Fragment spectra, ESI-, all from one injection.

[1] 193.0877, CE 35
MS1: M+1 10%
strong (>30%): 193.087 [C11H13O3- (precursor)]
medium (5-30%): 178.063 [C10H10O3-•]
weak (<5%): 177.055 [C10H9O3- loss of CH4] 102.933 130.939 152.996 132.990 116.995 173.001
-> C11H13O3-; most likely C11H14O3 as [M-H]-. No structure assigned. This scan alone may not settle the call. Retention 7.4 min.

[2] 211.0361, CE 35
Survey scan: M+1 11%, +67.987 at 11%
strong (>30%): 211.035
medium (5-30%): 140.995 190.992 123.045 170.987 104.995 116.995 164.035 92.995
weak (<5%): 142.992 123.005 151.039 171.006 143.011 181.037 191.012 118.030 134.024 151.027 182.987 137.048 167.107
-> C8H7N2O5-; most likely C8H8N2O5 as [M-H]-. No structure assigned. Retention 7.5 min.

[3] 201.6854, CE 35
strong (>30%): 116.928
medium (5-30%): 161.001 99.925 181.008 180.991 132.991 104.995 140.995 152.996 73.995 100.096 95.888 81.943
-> Likely inorganic or metal-containing ion. This scan alone may not settle the call. The spectrum may be mixed. Retention 7.5 min.

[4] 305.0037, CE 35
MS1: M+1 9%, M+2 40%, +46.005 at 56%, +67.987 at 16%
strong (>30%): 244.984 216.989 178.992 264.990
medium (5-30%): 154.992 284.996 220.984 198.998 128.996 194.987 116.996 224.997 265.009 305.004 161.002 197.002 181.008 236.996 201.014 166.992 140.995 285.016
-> Likely metal adduct ion. Retention 7.5 min.

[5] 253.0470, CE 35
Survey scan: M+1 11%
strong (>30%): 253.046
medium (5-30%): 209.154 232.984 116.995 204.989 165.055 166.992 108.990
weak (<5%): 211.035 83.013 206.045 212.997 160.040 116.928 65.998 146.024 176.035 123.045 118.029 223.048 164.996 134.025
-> C10H9N2O6-; most likely C10H10N2O6 as [M-H]-. No structure assigned. Retention 7.5 min.

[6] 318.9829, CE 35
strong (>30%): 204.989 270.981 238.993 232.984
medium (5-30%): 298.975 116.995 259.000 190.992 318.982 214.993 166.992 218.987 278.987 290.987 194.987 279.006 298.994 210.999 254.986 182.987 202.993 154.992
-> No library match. No formula scored well. The spectrum may be mixed. Retention 7.6 min.

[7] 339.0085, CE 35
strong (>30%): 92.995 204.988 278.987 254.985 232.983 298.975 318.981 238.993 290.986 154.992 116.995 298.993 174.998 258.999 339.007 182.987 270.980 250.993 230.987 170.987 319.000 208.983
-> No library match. No formula scored well. Neutral losses: HF to 319.000, C2H4O2 to 278.987. The spectrum may be mixed. Retention 7.8 min.

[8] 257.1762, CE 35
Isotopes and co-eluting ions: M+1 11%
strong (>30%): 257.175 [C14H25O4- (precursor)] 239.165 [C14H23O3- loss of H2O] 195.175 [C13H23O- loss of CH2O3]
medium (5-30%): 216.989 221.842 236.996 92.996 140.995 116.928 219.845 188.996 197.002
weak (<5%): 217.008 209.003 192.989 237.015 142.993 108.990 176.996 161.002 190.993 236.980
-> Tentatively Tetradecanedioic acid, O=C(O)CCCCCCCCCCCCC(=O)O or a related isomer (C14H26O4, [M-H]-). Likely class: Fatty Acyls. Retention 7.8 min.
Ranked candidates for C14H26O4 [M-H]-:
- Tetradecanedioic acid, O=C(O)CCCCCCCCCCCCC(=O)O: 0.51
- 3,7-dimethyldodecanedioic acid, CC(CCCCC(=O)O)CCCC(C)CC(=O)O: 0.05
- something else: 0.44

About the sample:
Organism or sample type: Homo sapiens
MS platform: Thermo Orbitrap Fusion Lumos Tribrid
Clinical group: leukemia
Material: pre-infusion CD19 CAR-T cells
Method: reversed-phase negative mode
Sample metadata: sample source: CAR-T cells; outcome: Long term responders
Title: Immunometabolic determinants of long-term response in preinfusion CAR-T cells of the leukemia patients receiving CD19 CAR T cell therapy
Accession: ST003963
